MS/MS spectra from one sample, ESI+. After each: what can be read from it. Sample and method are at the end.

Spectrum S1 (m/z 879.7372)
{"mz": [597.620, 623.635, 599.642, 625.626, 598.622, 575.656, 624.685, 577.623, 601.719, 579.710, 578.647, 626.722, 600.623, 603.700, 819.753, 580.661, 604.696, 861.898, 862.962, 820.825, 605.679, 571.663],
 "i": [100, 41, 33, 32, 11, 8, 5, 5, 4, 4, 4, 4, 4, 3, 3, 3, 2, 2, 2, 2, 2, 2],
 "ann": ["C39H81O3+", "C41H83O3+", "", "C42H82NaO+", "", "", "", "", "", "", "", "", "", "", "", "", "", "", "", "", "", ""]}
Assignment: Ion C55H100NaO6+, likely [M+Na]+ of C55H100O6; structure open. A better scan would help confirm this. (p = 0.92). tR 70.7 min.

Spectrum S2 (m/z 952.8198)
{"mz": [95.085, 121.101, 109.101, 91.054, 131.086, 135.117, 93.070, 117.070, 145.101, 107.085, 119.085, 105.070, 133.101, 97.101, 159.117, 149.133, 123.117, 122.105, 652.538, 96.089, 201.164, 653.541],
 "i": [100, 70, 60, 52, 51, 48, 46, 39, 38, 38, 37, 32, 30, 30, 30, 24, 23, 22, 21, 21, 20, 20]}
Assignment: Best ion formula, uncertain: C61H108NO6+. tR 70.6 min.

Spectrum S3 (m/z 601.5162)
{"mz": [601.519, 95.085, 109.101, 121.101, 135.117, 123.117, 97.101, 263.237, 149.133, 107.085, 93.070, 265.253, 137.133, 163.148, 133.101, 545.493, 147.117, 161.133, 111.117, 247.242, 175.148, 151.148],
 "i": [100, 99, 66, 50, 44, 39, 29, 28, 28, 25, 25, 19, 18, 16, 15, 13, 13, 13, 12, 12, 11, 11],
 "ann": ["C39H69O4+ (precursor)", "C7H11+", "C8H13+", "C9H13+", "C10H15+", "C9H15+", "C7H13+", "C18H31O+", "C11H17+", "C8H11+", "C7H9+", "C18H33O+", "C10H17+", "C12H19+", "C10H13+", "C36H65O3+ (C3H4O lost)", "C11H15+", "C12H17+", "C8H15+", "C18H31+", "C13H19+", "C11H19+"]}
Assignment: Best ion formula, uncertain: C39H69O4+. (p = 0.85). tR 70.7 min.

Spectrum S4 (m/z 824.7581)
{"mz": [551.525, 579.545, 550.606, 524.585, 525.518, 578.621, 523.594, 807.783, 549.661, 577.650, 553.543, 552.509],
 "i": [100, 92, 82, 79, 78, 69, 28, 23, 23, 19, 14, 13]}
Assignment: Best ion formula, uncertain: C51H100NO6+. What was isolated is the M+2 isotope of that ion. tR 70.4 min.

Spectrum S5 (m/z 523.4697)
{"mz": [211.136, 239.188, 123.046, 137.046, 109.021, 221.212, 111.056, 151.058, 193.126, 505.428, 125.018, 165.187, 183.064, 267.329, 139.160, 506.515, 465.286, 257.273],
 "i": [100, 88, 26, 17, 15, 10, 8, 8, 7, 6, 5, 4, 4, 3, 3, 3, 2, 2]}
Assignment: The ion is C33H63O4+. A better scan would help confirm this. tR 70.6 min.

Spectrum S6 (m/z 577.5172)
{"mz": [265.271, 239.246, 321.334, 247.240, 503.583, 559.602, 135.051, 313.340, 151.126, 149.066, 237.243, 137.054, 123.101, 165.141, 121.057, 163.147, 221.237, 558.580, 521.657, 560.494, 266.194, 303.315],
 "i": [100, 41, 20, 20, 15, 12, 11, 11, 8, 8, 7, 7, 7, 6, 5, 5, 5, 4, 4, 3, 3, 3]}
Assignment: The ion is C37H69O4+. A better scan would help confirm this. tR 70.3 min.

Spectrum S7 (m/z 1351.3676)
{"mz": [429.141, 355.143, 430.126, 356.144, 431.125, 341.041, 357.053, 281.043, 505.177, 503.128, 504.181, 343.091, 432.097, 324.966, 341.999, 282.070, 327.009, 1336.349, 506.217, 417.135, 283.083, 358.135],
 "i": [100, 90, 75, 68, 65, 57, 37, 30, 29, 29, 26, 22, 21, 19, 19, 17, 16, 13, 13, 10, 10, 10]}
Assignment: Likely siloxane background ion. A better scan would help confirm this. (p = 0.93). tR 70.5 min.

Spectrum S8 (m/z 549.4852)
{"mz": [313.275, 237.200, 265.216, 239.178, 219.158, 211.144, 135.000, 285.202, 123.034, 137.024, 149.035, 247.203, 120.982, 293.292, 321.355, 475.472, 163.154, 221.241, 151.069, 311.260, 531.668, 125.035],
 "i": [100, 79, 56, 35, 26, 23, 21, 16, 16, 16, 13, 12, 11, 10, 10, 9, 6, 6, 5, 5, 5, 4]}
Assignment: Best ion formula, uncertain: C35H65O4+. A better scan would help confirm this. tR 70.7 min.

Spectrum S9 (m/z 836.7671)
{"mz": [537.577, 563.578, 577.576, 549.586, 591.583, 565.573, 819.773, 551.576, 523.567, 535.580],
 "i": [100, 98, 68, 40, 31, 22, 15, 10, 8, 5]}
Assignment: Best ion formula, uncertain: C52H102NO6+. tR 70.8 min.

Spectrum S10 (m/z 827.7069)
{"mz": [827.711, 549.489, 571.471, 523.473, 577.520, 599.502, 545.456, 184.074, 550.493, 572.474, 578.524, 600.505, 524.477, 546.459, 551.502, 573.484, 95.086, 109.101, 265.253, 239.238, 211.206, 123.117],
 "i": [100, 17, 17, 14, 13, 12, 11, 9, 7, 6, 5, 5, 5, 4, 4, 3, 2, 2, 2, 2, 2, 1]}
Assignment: Low-mass fragments fit 123.117 C9H15+, 109.101 C8H13+, 95.086 C7H11+. tR 70.4 min.

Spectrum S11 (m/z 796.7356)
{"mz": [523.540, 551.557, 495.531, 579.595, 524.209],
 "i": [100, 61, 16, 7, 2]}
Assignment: The ion is C49H98NO6+. A better scan would help confirm this. Much of the strong signal is not assigned to this ion. tR 70.6 min.

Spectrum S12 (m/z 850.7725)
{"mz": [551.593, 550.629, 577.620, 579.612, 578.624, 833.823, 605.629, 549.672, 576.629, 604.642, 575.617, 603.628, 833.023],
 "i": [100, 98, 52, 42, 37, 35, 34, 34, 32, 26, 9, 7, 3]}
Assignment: Best ion formula, uncertain: C53H102NO6+. What was isolated is the M+2 isotope of that ion. tR 70.5 min.

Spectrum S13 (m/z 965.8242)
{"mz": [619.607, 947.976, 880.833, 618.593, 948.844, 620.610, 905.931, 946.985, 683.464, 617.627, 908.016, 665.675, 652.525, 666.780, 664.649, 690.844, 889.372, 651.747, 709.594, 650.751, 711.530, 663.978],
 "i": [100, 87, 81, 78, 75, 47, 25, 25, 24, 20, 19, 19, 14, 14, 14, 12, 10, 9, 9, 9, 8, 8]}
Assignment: Best ion formula, uncertain: C61H109N2O6+. This ion alone may not settle the call. tR 70.7 min.

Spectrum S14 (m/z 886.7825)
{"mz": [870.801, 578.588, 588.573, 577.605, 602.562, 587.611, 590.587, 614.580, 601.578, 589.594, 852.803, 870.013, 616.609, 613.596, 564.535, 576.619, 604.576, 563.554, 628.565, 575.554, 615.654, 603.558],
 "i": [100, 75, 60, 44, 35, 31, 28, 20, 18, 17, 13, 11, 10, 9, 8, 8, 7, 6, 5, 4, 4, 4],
 "ann": ["", "C38H76NO2+", "C39H74NO2+", "", "C40H74O3+•", "C41H79O+", "C39H76NO2+", "", "C37H77O5+", "C40H77O2+", "", "", "", "", "C36H70NO3+", "", "", "C41H71+", "C41H74NO3+", "", "", ""]}
Assignment: The ion is C56H104NO6+. (p = 0.95). tR 70.4 min.

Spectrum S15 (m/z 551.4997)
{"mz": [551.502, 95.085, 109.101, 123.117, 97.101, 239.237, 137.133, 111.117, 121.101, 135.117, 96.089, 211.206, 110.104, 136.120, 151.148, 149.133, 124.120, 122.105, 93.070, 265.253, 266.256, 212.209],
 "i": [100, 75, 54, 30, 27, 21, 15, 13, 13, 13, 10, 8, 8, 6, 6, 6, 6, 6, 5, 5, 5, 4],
 "ann": ["C35H67O4+ (precursor)", "C7H11+", "C8H13+", "C9H15+", "C7H13+", "C16H31O+", "C10H17+", "C8H15+", "C9H13+", "C10H15+", "", "C14H27O+", "", "", "C11H19+", "C11H17+", "", "", "C7H9+", "C18H33O+", "", ""]}
Assignment: Best ion formula, uncertain: C35H67O4+. A better scan would help confirm this. (p = 0.74). tR 70.5 min.

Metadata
Organism or sample type: Homo sapiens
Mass spectrometer: LTQ Orbitrap Velos
Method: lipidomics, positive mode
Treatment: icMERS-CoV infection
Material: Calu-3 2B4 cells
Time: 3 hours
Study: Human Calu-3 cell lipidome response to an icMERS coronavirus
